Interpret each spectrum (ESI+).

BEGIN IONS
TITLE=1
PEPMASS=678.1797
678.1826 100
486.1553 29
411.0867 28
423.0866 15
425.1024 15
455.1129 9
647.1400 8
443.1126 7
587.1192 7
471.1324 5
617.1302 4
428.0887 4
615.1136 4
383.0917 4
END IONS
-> Losses from the precursor: CH5N to 647.1400, C3H9NO2 to 587.1192. Retention time: 4.1 min.

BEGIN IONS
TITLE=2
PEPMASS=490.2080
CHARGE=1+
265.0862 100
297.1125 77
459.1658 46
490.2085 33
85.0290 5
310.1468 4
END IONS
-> Ion formula C25H32NO9+; adduct and structure open. A better scan would help confirm this. Retention time: 3.6 min.
Fragment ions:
  85.0290 C4H5O2+
  265.0862 C17H13O3+
  297.1125 C18H17O4+
  459.1658 C24H27O9+ (loss of CH5N)
  490.2085 C25H32NO9+ (precursor)

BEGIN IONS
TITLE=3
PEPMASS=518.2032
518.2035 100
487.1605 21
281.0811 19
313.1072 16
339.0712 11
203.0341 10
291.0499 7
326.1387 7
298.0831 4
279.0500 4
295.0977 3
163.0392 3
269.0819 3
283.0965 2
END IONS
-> Losses from the precursor: CH5N to 487.1605. Tentative formulas, best first: C26H32NO10+, score 0.57. If C26H32NO10+: fragments: 487.1605 C25H27O10+, 339.0712 C15H15O9+, 326.1387 C19H20NO4+, 313.1072 C18H17O5+, 295.0977 C18H15O4+, 291.0499 C14H11O7+, 283.0965 C17H15O4+, 281.0811 C17H13O4+, 279.0500 C13H11O7+, 269.0819 C16H13O4+, 203.0341 C11H7O4+, 163.0392 C9H7O3+. Retention time: 3.4 min.

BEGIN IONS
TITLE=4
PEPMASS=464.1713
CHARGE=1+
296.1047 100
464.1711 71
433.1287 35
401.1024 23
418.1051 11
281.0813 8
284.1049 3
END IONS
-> Losses from the precursor: CH5N to 433.1287. Tentative formulas, best first: C26H26NO7+, score 0.77; C21H31NNaO7S+, score 0.08. If right, neutral C26H25NO7, [M+H]+. If C26H26NO7+: fragment formulas: 433.1287 C25H21O7+, 401.1024 C24H17O6+, 281.0813 C17H13O4+. Retention time: 4.4 min.

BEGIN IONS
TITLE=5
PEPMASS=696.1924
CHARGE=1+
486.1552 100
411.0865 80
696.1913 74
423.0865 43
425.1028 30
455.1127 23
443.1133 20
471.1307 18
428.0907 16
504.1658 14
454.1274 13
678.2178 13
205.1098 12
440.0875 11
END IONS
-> Tentative formulas, best first: C34H34NO15+, score 0.59. If C34H34NO15+: peaks explained: 504.1658 C28H26NO8+, 486.1552 C28H24NO7+, 471.1307 C24H23O10+, 455.1127 C27H19O7+, 454.1274 C27H20NO6+, 443.1133 C26H19O7+, 425.1028 C26H17O6+, 423.0865 C26H15O6+, 411.0865 C25H15O6+. Retention time: 3.2 min.

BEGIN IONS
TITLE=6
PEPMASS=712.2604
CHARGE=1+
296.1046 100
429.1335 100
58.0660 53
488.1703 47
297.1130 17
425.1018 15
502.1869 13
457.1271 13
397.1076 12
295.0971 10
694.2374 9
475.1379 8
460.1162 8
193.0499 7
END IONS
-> Fragments with one fitting formula: 58.0660 C3H8N+. Tentative formulas, best first: C36H42NO14+, score 0.44. Retention time: 3.7 min.

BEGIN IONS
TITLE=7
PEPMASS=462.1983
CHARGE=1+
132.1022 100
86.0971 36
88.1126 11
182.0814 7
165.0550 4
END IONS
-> Tentative composition C20H32NO11+. Retention time: 2.3 min.
Fragment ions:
  86.0971 C5H12N+
  88.1126 C5H14N+
  132.1022 C6H14NO2+
  182.0814 C9H12NO3+

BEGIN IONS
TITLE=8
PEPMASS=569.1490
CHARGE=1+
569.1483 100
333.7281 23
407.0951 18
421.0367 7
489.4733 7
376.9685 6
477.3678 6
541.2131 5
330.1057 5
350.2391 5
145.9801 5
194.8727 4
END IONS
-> Tentative composition C23H30NaO15+. Another ion of the same compound would help confirm this. Retention time: 2.3 min.

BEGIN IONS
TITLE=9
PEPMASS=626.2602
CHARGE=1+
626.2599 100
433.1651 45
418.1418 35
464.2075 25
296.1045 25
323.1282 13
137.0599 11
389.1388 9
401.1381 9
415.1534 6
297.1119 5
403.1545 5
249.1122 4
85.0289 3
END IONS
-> Losses from the precursor: C6H10O5 to 464.2075. Tentative formulas, best first: C33H40NO11+, score 0.52. If C33H40NO11+: fragment formulas: 464.2075 C27H30NO6+, 433.1651 C26H25O6+, 415.1534 C26H23O5+, 403.1545 C25H23O5+, 401.1381 C25H21O5+, 389.1388 C24H21O5+, 323.1282 C20H19O4+, 297.1119 C18H17O4+, 249.1122 C14H17O4+, 137.0599 C8H9O2+, 85.0289 C4H5O2+. Retention time: 4.2 min.

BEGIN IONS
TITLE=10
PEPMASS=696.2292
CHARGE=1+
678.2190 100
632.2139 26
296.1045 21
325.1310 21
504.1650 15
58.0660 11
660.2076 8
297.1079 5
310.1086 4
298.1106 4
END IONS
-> Losses from the precursor: H2O to 678.2190, CH2O2 + H2O to 632.2139. Tentative formulas, best first: C32H39FNO15+, score 0.64. If right, neutral C32H38FNO15, [M+H]+. If C32H39FNO15+: assigned ions: 678.2190 C32H37FNO14+, 660.2076 C32H35FNO13+, 632.2139 C31H35FNO12+, 325.1310 C13H22FO8+, 58.0660 C3H8N+. Retention time: 3.8 min.

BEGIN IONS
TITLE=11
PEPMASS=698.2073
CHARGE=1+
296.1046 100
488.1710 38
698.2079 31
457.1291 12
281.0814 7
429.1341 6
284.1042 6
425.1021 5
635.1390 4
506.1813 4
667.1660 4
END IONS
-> Tentative composition C34H36NO15+. Retention time: 4.0 min.
Fragment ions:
  281.0814 C17H13O4+
  296.1046 C18H16O4+•
  425.1021 C26H17O6+
  429.1341 C26H21O6+
  457.1291 C27H21O7+
  488.1710 C28H26NO7+
  506.1813 C28H28NO8+
  635.1390 C32H27O14+ (loss of C2H9NO)
  698.2079 C34H36NO15+ (precursor)

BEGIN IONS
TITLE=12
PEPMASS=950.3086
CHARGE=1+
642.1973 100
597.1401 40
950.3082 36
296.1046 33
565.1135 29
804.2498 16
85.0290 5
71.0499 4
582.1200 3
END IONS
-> Tentative composition C40H56NO25+. Another ion of the same compound would help confirm this. Retention time: 4.3 min.
Fragment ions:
  71.0499 C4H7O+
  85.0290 C4H5O2+
  296.1046 C18H16O4+•
  565.1135 C17H27NO20+•
  597.1401 C18H31NO21+•
  804.2498 C38H44O19+•
  950.3082 C40H56NO25+ (precursor)

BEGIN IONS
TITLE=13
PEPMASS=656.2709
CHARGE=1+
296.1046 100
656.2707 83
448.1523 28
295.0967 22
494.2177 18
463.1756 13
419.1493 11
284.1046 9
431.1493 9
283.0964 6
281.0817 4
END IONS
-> Losses from the precursor: C6H10O5 to 494.2177. Tentative formulas, best first: C34H42NO12+, score 0.40. Retention time: 4.1 min.

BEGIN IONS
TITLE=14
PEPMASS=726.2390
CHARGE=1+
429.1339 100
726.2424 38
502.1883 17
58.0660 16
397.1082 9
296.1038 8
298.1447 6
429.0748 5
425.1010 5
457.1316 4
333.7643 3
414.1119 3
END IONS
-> Tentative composition C36H40NO15+. A better scan would help confirm this. Retention time: 3.8 min.
Fragment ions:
  298.1447 C18H20NO3+
  397.1082 C25H17O5+
  425.1010 C26H17O6+
  429.1339 C26H21O6+
  502.1883 C29H28NO7+
  726.2424 C36H40NO15+ (precursor)

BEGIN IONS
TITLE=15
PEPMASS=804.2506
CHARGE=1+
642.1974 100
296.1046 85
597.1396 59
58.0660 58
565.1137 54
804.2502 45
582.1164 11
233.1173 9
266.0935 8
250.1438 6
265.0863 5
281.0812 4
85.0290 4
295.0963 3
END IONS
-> Losses from the precursor: C6H10O5 to 642.1974. Fragments with one fitting formula: 58.0660 C3H8N+. Retention time: 4.4 min.

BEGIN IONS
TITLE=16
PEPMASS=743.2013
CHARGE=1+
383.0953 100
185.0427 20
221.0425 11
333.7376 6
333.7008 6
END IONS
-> Tentative composition C30H40NaO20+. Retention time: 2.1 min.
Fragment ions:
  185.0427 C6H10NaO5+
  221.0425 C9H10NaO5+
  383.0953 C15H20NaO10+

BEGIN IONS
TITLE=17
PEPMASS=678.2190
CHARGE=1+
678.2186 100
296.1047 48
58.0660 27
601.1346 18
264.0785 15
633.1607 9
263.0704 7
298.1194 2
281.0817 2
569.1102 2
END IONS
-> Losses from the precursor: C2H7N to 633.1607. Fragments with one fitting formula: 58.0660 C3H8N+. Tentative formulas, best first: C35H36NO13+, score 0.40. Retention time: 4.4 min.

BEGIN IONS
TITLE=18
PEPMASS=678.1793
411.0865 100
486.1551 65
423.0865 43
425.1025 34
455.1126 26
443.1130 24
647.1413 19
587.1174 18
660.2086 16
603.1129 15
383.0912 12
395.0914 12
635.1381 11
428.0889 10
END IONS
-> Losses from the precursor: C3H9NO2 to 587.1174. Tentative formulas, best first: C32H33NNaO14+, score 0.10. Retention time: 3.4 min.

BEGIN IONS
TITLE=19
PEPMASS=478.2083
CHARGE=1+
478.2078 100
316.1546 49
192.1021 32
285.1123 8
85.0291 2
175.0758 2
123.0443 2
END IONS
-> Tentatively COc1cc2c(cc1OC1OC(CO)C(O)C(O)C1O)C(Cc1ccc(O)c(O)c1)N(C)CC2 or a related isomer (C24H31NO9, [M+H]+). Class: Isoquinolines and derivatives. Retention time: 3.0 min.
Structure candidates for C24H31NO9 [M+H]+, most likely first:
  COc1cc2c(cc1OC1OC(CO)C(O)C(O)C1O)C(Cc1ccc(O)c(O)c1)N(C)CC2: 7%
  COc1cc2c(cc1O)C(Cc1ccc(OC3OC(CO)C(O)C(O)C3O)c(O)c1)N(C)CC2 (in silico): 5%
  COc1cc2c(cc1O)CCN(C)C2Cc1ccc(OC2OC(CO)C(O)C(O)C2O)c(O)c1 (in silico): 4%
  COc1cc2c(cc1O)C(Cc1ccc(O)c(OC3OC(CO)C(O)C(O)C3O)c1)N(C)CC2 (in silico): 3%
  other: 81%
Fragment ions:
  85.0291 C4H5O2+
  175.0758 C11H11O2+
  192.1021 C11H14NO2+
  285.1123 C17H17O4+
  316.1546 C18H22NO4+
  478.2078 C24H32NO9+ (precursor)

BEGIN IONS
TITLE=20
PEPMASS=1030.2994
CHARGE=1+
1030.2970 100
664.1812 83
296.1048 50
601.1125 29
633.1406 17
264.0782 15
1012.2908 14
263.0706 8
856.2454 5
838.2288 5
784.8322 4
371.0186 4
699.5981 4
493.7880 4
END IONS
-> Tentative composition C51H52NO22+. Another ion of the same compound would help confirm this. Retention time: 4.0 min.
Fragment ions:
  263.0706 C17H11O3+
  264.0782 C17H12O3+•
  296.1048 C18H16O4+•
  601.1125 C35H21O10+
  633.1406 C36H25O11+
  664.1812 C37H30NO11+
  856.2454 C44H42NO17+
  1012.2908 C51H50NO21+ (loss of H2O)
  1030.2970 C51H52NO22+ (precursor)

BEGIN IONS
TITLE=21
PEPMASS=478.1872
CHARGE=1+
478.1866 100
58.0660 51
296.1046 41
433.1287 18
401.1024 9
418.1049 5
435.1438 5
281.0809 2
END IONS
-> Losses from the precursor: C2H7N to 433.1287. Tentative formulas, best first: C27H28NO7+, score 0.59. If right, neutral C27H27NO7, [M+H]+. If C27H28NO7+: main product ions: 435.1438 C25H23O7+, 433.1287 C25H21O7+, 401.1024 C24H17O6+, 281.0809 C17H13O4+, 58.0660 C3H8N+. Retention time: 4.5 min.

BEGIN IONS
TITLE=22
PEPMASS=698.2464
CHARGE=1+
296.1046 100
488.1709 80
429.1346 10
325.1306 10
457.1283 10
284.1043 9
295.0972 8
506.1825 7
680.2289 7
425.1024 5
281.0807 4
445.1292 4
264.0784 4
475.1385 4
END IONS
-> Tentative formulas, best first: C35H40NO14+, score 0.09. Retention time: 3.8 min.

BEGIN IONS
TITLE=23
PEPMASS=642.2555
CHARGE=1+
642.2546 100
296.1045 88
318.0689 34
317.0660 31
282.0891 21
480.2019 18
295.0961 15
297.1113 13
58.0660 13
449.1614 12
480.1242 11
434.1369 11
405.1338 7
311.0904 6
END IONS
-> Losses from the precursor: C6H10O5 to 480.2019. Fragments with one fitting formula: 58.0660 C3H8N+. Retention time: 3.9 min.

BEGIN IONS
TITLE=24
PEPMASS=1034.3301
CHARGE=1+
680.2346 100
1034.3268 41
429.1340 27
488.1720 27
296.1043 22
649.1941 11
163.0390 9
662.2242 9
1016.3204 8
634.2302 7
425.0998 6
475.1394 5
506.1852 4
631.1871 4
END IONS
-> C52H52N5O18+; most likely C26H24N2O9 as [2M+NH4]+. No structure assigned. Another ion of the same compound would help confirm this. Retention time: 3.7 min.
Fragment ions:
  163.0390 C9H7O3+
  296.1043 C16H14N3O3+
  1016.3204 C52H50N5O17+ (loss of H2O)
  1034.3268 C52H52N5O18+ (precursor)

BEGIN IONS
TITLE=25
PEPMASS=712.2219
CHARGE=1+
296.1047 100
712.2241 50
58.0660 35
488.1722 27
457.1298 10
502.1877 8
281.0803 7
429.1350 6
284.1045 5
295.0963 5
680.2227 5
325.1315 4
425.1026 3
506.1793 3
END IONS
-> Fragments with one fitting formula: 58.0660 C3H8N+. Tentative formulas, best first: C35H38NO15+, score 0.38. Retention time: 4.1 min.

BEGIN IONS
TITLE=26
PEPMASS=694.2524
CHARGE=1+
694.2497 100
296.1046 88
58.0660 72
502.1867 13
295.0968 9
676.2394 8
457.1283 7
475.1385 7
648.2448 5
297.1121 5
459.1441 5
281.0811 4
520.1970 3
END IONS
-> Fragments with one fitting formula: 58.0660 C3H8N+. Tentative formulas, best first: C36H40NO13+, score 0.29. Retention time: 4.1 min.

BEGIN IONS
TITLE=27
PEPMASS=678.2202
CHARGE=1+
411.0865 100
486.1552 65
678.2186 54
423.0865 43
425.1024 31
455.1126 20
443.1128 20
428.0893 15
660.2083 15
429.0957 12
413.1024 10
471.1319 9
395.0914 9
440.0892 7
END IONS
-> Losses from the precursor: H2O to 660.2083. Tentative formulas, best first: C35H36NO13+, score 0.41. Retention time: 3.3 min.

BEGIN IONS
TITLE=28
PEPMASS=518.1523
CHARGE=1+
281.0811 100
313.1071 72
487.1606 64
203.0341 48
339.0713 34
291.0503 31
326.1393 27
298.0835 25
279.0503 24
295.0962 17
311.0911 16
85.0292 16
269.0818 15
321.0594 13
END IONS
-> Ion formula C21H28NO14+; adduct and structure open. A better scan would help confirm this. Retention time: 3.4 min.
Fragment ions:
  85.0292 C4H5O2+
  203.0341 C11H7O4+
  269.0818 C16H13O4+
  279.0503 C13H11O7+
  281.0811 C17H13O4+
  291.0503 C14H11O7+
  295.0962 C18H15O4+
  311.0911 C18H15O5+
  313.1071 C18H17O5+
  321.0594 C15H13O8+
  326.1393 C19H20NO4+
  339.0713 C15H15O9+

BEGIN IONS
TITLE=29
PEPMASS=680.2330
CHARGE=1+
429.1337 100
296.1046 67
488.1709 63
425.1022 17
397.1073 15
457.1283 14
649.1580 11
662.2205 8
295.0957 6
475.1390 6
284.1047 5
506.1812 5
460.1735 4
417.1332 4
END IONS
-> Tentative formulas, best first: C28H43NO16P+, score 0.51; C35H38NO13+, score 0.47. If right, neutral C28H42NO16P, [M+H]+. If C28H43NO16P+: main product ions: 662.2205 C28H41NO15P+, 506.1812 C21H33NO11P+, 488.1709 C21H31NO10P+, 475.1390 C20H28O11P+, 460.1735 C20H31NO9P+, 457.1283 C20H26O10P+, 429.1337 C19H26O9P+, 417.1332 C18H26O9P+, 296.1046 C14H19NO4P+, 284.1047 C13H19NO4P+. Retention time: 3.6 min.

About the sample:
Species: Berberis aquifolium
MS platform: Orbitrap Fusion
Run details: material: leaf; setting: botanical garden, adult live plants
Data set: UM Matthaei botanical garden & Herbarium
